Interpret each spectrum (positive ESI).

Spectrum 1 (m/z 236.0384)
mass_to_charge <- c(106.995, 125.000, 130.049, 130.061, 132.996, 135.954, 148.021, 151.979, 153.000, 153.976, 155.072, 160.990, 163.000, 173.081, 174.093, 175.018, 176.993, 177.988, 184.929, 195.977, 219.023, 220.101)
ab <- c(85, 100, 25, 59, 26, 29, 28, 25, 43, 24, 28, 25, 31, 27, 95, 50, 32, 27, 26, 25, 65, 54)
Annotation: Mass differences fit C5H7NO3 to 106.995. Observed at 8.4 min.

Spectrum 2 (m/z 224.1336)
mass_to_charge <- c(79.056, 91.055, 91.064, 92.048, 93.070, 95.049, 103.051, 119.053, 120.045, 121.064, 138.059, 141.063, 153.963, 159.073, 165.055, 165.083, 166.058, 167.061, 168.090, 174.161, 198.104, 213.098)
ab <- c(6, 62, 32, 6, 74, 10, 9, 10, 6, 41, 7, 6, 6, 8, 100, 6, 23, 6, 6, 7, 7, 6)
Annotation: Not annotated. Observed at 8.3 min.

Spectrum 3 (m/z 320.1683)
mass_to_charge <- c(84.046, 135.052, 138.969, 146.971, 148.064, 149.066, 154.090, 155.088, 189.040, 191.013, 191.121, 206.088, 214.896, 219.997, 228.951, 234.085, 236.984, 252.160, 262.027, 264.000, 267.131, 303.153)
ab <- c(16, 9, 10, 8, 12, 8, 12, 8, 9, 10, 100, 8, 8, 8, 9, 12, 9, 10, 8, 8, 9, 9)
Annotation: Mass differences fit C5H7NO3 to 191.121. Low-mass fragments fit 84.046 C4H6NO+. Possible markers: 84.046 (glutamate or glutamine fragment). Observed at 8.5 min.
